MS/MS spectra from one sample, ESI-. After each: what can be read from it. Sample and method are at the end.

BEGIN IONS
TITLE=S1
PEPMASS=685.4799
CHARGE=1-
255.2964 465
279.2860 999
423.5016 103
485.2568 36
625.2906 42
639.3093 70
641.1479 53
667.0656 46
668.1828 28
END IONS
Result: Best ion formula, uncertain: C38H70O8P-. This scan alone may not settle the call. Some main peaks are unassigned, so the spectrum may be mixed. Eluted at 5435 s. Energy setting: 35.

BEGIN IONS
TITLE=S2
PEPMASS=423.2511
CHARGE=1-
255.2685 999 C17H35O-
405.4592 31
END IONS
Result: Best ion formula, uncertain: C20H40O7P-. This ion alone may not settle the call. (p = 0.64). Eluted at 5436 s. Energy setting: 35.

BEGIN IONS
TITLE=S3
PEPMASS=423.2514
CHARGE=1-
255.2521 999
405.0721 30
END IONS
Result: Best ion formula, uncertain: C20H40O7P-. This ion alone may not settle the call. Eluted at 5438 s. Energy setting: 35.

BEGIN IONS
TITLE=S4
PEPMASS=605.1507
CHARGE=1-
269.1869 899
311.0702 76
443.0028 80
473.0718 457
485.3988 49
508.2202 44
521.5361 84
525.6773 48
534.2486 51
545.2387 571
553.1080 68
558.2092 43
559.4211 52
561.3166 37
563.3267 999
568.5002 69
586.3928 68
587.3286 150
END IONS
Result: Best ion formula, uncertain: C28H29O15-. Some main peaks are unassigned, so the spectrum may be mixed. Eluted at 5441 s. Energy setting: 35.

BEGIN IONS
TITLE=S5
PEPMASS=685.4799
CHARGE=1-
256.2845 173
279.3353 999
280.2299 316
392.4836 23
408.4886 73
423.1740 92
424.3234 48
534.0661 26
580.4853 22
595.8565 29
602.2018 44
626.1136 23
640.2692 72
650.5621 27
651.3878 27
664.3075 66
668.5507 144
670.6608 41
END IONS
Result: Best ion formula, uncertain: C38H70O8P-. This scan alone may not settle the call. Some main peaks are unassigned, so the spectrum may be mixed. Eluted at 5449 s. Energy setting: 35.

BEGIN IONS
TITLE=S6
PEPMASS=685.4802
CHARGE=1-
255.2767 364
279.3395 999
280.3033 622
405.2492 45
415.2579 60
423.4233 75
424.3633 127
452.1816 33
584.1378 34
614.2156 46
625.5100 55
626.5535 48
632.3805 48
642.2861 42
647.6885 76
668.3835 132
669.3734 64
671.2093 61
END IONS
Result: Best ion formula, uncertain: C38H70O8P-. This scan alone may not settle the call. Some main peaks are unassigned, so the spectrum may be mixed. Eluted at 5455 s. Energy setting: 35.

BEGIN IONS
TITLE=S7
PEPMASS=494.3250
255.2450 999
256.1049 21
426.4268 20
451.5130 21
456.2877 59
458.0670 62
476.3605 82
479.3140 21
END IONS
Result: Best ion formula, uncertain: C24H49NO7P-. This scan alone may not settle the call. Some main peaks are unassigned, so the spectrum may be mixed. The spectrum may be mixed. Eluted at 5465 s. Energy setting: 35.

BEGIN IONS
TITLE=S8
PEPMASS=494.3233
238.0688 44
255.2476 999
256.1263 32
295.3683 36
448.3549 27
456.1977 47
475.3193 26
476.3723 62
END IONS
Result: Best ion formula, uncertain: C24H49NO7P-. This scan alone may not settle the call. Some main peaks are unassigned, so the spectrum may be mixed. The spectrum may be mixed. Eluted at 5467 s. Energy setting: 35.

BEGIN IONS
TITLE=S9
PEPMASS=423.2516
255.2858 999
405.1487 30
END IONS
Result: Best ion formula, uncertain: C20H40O7P-. This ion alone may not settle the call. Some main peaks are unassigned, so the spectrum may be mixed. Eluted at 5478 s. Energy setting: 35.

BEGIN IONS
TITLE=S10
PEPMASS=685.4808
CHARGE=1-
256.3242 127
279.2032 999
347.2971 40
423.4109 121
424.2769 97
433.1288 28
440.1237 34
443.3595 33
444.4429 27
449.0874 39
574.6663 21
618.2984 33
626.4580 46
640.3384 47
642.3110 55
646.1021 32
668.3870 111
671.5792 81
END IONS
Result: Best ion formula, uncertain: C38H70O8P-. This scan alone may not settle the call. Some main peaks are unassigned, so the spectrum may be mixed. Eluted at 5492 s. Energy setting: 35.

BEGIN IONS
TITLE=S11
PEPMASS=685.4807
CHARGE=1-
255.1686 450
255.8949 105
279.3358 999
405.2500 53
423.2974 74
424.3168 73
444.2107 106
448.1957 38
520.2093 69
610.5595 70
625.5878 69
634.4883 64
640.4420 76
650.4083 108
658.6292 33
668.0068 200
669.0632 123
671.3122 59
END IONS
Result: Best ion formula, uncertain: C38H70O8P-. This scan alone may not settle the call. Some main peaks are unassigned, so the spectrum may be mixed. Eluted at 5494 s. Energy setting: 35.

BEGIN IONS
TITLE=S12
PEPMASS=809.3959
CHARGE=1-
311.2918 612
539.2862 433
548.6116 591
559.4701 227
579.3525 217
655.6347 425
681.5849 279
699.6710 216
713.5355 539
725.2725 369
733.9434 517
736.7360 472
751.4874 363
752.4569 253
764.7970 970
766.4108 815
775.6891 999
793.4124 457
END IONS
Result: Best ion formula, uncertain: C41H61O16-. Some main peaks are unassigned, so the spectrum may be mixed. Eluted at 5494 s. Energy setting: 35.

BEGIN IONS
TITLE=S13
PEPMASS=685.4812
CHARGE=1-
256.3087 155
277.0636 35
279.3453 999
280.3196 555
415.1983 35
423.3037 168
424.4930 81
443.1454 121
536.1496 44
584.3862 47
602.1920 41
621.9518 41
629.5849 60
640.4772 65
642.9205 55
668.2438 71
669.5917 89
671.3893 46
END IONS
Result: Best ion formula, uncertain: C38H70O8P-. This scan alone may not settle the call. Some main peaks are unassigned, so the spectrum may be mixed. Eluted at 5496 s. Energy setting: 35.

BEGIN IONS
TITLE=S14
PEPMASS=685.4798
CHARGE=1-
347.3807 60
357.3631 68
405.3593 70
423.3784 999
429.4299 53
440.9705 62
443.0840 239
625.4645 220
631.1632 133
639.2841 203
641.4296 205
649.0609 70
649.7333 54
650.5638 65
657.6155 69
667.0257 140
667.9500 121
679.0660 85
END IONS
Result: Best ion formula, uncertain: C38H70O8P-. This scan alone may not settle the call. Eluted at 5507 s. Energy setting: 35.

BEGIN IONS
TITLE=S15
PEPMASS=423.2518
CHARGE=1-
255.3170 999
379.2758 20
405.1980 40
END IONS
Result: Best ion formula, uncertain: C20H40O7P-. This ion alone may not settle the call. Some main peaks are unassigned, so the spectrum may be mixed. Eluted at 5513 s. Energy setting: 35.

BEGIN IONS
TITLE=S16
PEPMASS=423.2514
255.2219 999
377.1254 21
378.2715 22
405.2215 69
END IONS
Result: Best ion formula, uncertain: C20H40O7P-. Some main peaks are unassigned, so the spectrum may be mixed. Eluted at 5516 s. Energy setting: 35.

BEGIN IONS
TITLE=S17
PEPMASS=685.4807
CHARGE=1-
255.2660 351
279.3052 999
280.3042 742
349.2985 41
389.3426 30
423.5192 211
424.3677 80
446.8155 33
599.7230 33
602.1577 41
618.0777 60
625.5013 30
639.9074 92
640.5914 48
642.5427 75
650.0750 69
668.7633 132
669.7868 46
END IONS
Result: Best ion formula, uncertain: C38H70O8P-. This scan alone may not settle the call. Some main peaks are unassigned, so the spectrum may be mixed. Eluted at 5528 s. Energy setting: 35.

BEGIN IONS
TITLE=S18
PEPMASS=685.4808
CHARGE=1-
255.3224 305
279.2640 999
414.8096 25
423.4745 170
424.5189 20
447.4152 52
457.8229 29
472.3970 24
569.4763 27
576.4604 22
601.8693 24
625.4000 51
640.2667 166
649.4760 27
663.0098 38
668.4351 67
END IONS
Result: Best ion formula, uncertain: C38H70O8P-. This scan alone may not settle the call. Some main peaks are unassigned, so the spectrum may be mixed. Eluted at 5530 s. Energy setting: 35.

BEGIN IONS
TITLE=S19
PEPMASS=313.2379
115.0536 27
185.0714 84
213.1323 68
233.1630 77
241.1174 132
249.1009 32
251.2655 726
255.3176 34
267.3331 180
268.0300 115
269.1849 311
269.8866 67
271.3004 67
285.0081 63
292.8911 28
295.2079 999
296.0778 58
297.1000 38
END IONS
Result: Best ion formula, uncertain: C18H33O4-. Some main peaks are unassigned, so the spectrum may be mixed. Eluted at 5531 s. Energy setting: 35.

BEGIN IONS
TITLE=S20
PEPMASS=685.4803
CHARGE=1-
255.2690 197 C17H35O-
279.2689 999 C19H35O-
423.2556 144
432.9894 20
624.2952 35
625.4360 25
640.1630 57
640.8605 34
663.8598 37
668.3021 92
671.3803 33
END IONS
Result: Tentatively CCCCCC=CCC=CCCCCCCCC(=O)OC(COC(=O)CCCCCCCCCCCCCCC)COP(=O)(O)OC or a related isomer (C38H71O8P, [M-H]-). This scan alone may not settle the call. (p = 0.69). Eluted at 5533 s. Energy setting: 35.

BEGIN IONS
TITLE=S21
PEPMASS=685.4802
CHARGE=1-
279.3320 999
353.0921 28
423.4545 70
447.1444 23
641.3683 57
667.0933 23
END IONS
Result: Best ion formula, uncertain: C38H70O8P-. This scan alone may not settle the call. Some main peaks are unassigned, so the spectrum may be mixed. Eluted at 5546 s. Energy setting: 35.

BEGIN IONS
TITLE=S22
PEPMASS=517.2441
229.0930 57 C7H17O8-
236.7799 52
347.9414 102
381.3942 47
419.7388 89
427.4239 79
431.2210 95
433.4728 51
435.5011 86
453.9976 143
463.1981 999 C24H31O9- loss of C4H6
471.3163 63
472.1100 49
485.6693 85
490.7432 61
499.4761 92
501.5060 104
502.5438 115
END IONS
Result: Best ion formula, uncertain: C28H37O9-. (p = 0.66) The spectrum may be mixed. Eluted at 5552 s. Energy setting: 35.

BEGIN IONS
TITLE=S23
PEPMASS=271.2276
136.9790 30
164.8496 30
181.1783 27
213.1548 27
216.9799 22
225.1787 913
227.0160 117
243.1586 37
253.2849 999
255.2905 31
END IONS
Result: Best ion formula, uncertain: C16H31O3-. Some main peaks are unassigned, so the spectrum may be mixed. Eluted at 5584 s. Energy setting: 35.

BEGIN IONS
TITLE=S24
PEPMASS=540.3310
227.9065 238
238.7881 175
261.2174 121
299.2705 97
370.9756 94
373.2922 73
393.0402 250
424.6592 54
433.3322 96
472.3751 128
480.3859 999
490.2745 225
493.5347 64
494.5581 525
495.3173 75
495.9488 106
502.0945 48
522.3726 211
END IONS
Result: Best ion formula, uncertain: C25H51NO9P-. This scan alone may not settle the call. Some main peaks are unassigned, so the spectrum may be mixed. The spectrum may be mixed. Eluted at 5587 s. Energy setting: 35.

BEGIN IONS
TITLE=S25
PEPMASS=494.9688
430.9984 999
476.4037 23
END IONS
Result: Ranked ion formulas (unconfirmed): C10H13N2O17P2- (score 0.30, explains 51%). Eluted at 5597 s. Energy setting: 35.

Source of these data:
Listed for the study as a whole: Petroselinum crispum, blank sample
Mass spectrometer: LTQ-FT (Thermo Fisher Scientific)
This injection: organism: Petroselinum crispum; cultivar: Paramount; tissue: root; treatment: cultivation shelf grown, 15N labeled
Project: LC-MS analysis of parsley
Accession: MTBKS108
